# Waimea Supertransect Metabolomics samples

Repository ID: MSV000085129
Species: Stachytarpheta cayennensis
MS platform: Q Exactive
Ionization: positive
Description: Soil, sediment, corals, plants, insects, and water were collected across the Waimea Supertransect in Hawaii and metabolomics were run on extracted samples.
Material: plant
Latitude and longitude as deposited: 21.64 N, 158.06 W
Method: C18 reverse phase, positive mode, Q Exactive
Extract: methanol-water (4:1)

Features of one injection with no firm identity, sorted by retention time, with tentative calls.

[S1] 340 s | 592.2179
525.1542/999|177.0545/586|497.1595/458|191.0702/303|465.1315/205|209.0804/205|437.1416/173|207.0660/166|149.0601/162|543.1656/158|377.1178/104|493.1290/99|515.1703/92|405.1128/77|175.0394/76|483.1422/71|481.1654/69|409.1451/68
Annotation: Ion C32H34NO10+, likely [M+NH4]+ of C32H30O10; structure open.
Annotated peaks: 149.0601 = C9H9O2+ | 175.0394 = C10H7O3+ | 177.0545 = C10H9O3+ | 191.0702 = C11H11O3+ | 207.0660 = C11H11O4+ | 209.0804 = C11H13O4+ | 409.1451 = C27H21O4+ | 481.1654 = C30H25O6+ | 493.1290 = C30H21O7+ (loss of C2H13NO3) | 497.1595 = C30H25O7+ (loss of C2H9NO3) | 515.1703 = C30H27O8+ (loss of C2H7NO2) | 525.1542 = C31H25O8+ (loss of CH9NO2) | 543.1656 = C31H27O9+ (loss of CH7NO)

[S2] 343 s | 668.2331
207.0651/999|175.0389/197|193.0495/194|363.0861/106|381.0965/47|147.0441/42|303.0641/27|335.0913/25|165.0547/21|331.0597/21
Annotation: Tentative composition C34H38NO13+.
Annotated peaks: 147.0441 = C9H7O2+ | 175.0389 = C10H7O3+ | 193.0495 = C10H9O4+ | 207.0651 = C11H11O4+ | 363.0861 = C21H15O6+ | 381.0965 = C21H17O7+

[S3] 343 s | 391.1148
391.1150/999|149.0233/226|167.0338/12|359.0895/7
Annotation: Tentative composition C21H20NaO6+.
Annotated peaks: 149.0233 = C8H5O3+ | 167.0338 = C8H7O4+ | 391.1150 = C21H20NaO6+ (precursor)

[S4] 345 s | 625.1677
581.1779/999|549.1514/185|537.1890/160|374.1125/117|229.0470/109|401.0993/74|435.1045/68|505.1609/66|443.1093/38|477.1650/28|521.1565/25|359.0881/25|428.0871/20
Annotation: Tentative composition C33H30NaO11+. Another ion of the same compound would help confirm this.
Annotated peaks: 229.0470 = C11H10NaO4+ | 374.1125 = C21H19NaO5+• | 401.0993 = C22H18NaO6+ | 435.1045 = C22H20NaO8+ | 537.1890 = C31H30NaO7+ (loss of C2O4) | 549.1514 = C31H26NaO8+ (loss of C2H4O3) | 581.1779 = C32H30NaO9+ (loss of CO2)

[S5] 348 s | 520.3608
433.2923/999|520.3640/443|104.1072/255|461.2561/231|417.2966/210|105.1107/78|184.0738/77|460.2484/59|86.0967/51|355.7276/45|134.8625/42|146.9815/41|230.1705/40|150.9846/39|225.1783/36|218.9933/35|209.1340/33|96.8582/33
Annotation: Tentative composition C28H51NNaO6+. This scan alone may not settle the call.
Annotated peaks: 86.0967 = C5H12N+ | 104.1072 = C5H14NO+ | 433.2923 = C24H42NaO5+ (loss of C4H9NO) | 520.3640 = C28H51NNaO6+ (precursor)

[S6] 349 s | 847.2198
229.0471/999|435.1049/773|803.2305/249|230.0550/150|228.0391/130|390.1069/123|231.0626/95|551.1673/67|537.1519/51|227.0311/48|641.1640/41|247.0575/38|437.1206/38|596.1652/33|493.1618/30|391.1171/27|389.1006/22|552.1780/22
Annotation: Tentative composition C44H40NaO16+. Another ion of the same compound would help confirm this.
Annotated peaks: 227.0311 = C11H8NaO4+ | 228.0391 = C11H9NaO4+• | 229.0471 = C11H10NaO4+ | 230.0550 = C11H11NaO4+• | 231.0626 = C11H12NaO4+ | 390.1069 = C21H19NaO6+• | 435.1049 = C22H20NaO8+ | 537.1519 = C30H26NaO8+ | 551.1673 = C31H28NaO8+ | 641.1640 = C33H30NaO12+ | 803.2305 = C43H40NaO14+ (loss of CO2)

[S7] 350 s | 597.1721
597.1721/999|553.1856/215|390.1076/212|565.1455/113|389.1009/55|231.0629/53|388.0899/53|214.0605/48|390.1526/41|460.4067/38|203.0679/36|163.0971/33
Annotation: Ion C32H30NaO10+, likely [M+Na]+ of C32H30O10; structure open. Another ion of the same compound would help confirm this.
Annotated peaks: 163.0971 = C7H15O4+ | 203.0679 = C10H12NaO3+ | 214.0605 = C11H11NaO3+• | 231.0629 = C11H12NaO4+ | 389.1009 = C21H18NaO6+ | 390.1076 = C21H19NaO6+• | 553.1856 = C31H30NaO8+ (loss of CO2) | 597.1721 = C32H30NaO10+ (precursor)

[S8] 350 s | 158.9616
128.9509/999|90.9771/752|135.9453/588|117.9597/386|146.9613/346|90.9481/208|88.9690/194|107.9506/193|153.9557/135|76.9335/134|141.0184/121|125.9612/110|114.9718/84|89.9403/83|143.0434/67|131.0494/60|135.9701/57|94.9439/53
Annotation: Reads as inorganic or metal-containing ion.

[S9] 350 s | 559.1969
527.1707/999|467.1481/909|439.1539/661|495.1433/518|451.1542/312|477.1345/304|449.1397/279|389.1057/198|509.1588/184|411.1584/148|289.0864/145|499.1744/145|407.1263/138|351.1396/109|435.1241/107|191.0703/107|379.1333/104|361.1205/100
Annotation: Ion C32H31O9+, likely [M+H]+ of C32H30O9; structure open.
Annotated peaks: 191.0703 = C11H11O3+ | 289.0864 = C19H13O3+ | 351.1396 = C25H19O2+ | 379.1333 = C26H19O3+ | 411.1584 = C27H23O4+ | 439.1539 = C28H23O5+ | 449.1397 = C29H21O5+ | 451.1542 = C29H23O5+ | 467.1481 = C29H23O6+ (loss of C3H8O3) | 477.1345 = C30H21O6+ (loss of C2H10O3) | 495.1433 = C30H23O7+ (loss of C2H8O2) | 499.1744 = C30H27O7+ (loss of C2H4O2) | 509.1588 = C31H25O7+ (loss of CH6O2) | 527.1707 = C31H27O8+ (loss of CH4O)

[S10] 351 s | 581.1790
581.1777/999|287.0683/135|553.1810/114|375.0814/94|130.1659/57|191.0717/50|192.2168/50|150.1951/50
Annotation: Tentative composition C32H30NaO9+. Another ion of the same compound would help confirm this.

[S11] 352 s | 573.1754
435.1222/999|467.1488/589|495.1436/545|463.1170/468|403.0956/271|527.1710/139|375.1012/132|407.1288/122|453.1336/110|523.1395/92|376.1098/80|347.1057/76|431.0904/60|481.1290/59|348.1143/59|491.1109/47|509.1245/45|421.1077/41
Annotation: Ion C32H29O10+, likely [M+H]+ of C32H28O10; structure open.
Annotated peaks: 375.1012 = C26H15O3+ | 407.1288 = C27H19O4+ | 421.1077 = C27H17O5+ | 435.1222 = C28H19O5+ | 453.1336 = C28H21O6+ | 463.1170 = C29H19O6+ | 467.1488 = C29H23O6+ | 481.1290 = C29H21O7+ (loss of C3H8O3) | 495.1436 = C30H23O7+ (loss of C2H6O3) | 509.1245 = C30H21O8+ (loss of C2H8O2) | 523.1395 = C31H23O8+ (loss of CH6O2) | 527.1710 = C31H27O8+ (loss of CH2O2)

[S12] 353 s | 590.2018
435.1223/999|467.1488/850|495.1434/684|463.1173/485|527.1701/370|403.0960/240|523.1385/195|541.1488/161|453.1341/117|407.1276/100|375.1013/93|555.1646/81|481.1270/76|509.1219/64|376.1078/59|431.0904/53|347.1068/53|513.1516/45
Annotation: Ion C32H32NO10+, likely [M+NH4]+ of C32H28O10; structure open.
Annotated peaks: 347.1068 = C25H15O2+ | 407.1276 = C27H19O4+ | 453.1341 = C28H21O6+ | 463.1173 = C29H19O6+ | 467.1488 = C29H23O6+ | 495.1434 = C30H23O7+ (loss of C2H9NO3) | 523.1385 = C31H23O8+ (loss of CH9NO2) | 527.1701 = C31H27O8+ (loss of CH5NO2) | 541.1488 = C31H25O9+ (loss of CH7NO) | 555.1646 = C32H27O9+ (loss of H2O + NH3)

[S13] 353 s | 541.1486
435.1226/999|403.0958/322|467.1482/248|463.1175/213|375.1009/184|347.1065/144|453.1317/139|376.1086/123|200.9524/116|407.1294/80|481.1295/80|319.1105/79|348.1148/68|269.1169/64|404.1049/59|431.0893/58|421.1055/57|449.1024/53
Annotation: Tentative composition C31H25O9+.
Annotated peaks: 269.1169 = C17H17O3+ | 347.1065 = C25H15O2+ | 375.1009 = C26H15O3+ | 403.0958 = C27H15O4+ | 407.1294 = C27H19O4+ | 435.1226 = C28H19O5+ | 449.1024 = C28H17O6+ (loss of C3H8O3) | 463.1175 = C29H19O6+ (loss of C2H6O3) | 467.1482 = C29H23O6+ (loss of C2H2O3) | 481.1295 = C29H21O7+ (loss of C2H4O2)

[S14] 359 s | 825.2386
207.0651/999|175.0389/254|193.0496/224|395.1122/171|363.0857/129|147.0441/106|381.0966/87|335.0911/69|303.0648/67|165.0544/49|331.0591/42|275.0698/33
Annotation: Tentative composition C44H41O16+.
Annotated peaks: 147.0441 = C9H7O2+ | 165.0544 = C9H9O3+ | 175.0389 = C10H7O3+ | 193.0496 = C10H9O4+ | 207.0651 = C11H11O4+ | 303.0648 = C19H11O4+ | 335.0911 = C20H15O5+ | 363.0857 = C21H15O6+ | 381.0966 = C21H17O7+ | 395.1122 = C22H19O7+

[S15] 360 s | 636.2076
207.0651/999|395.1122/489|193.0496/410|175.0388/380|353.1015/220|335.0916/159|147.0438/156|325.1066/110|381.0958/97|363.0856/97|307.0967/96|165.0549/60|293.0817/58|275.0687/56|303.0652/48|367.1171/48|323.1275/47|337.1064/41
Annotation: Ion C33H34NO12+, likely [M+NH4]+ of C33H30O12; structure open.
Annotated peaks: 147.0438 = C9H7O2+ | 165.0549 = C9H9O3+ | 175.0388 = C10H7O3+ | 193.0496 = C10H9O4+ | 207.0651 = C11H11O4+ | 293.0817 = C18H13O4+ | 303.0652 = C19H11O4+ | 307.0967 = C19H15O4+ | 323.1275 = C20H19O4+ | 325.1066 = C19H17O5+ | 335.0916 = C20H15O5+ | 337.1064 = C20H17O5+ | 353.1015 = C20H17O6+ | 367.1171 = C21H19O6+ | 395.1122 = C22H19O7+
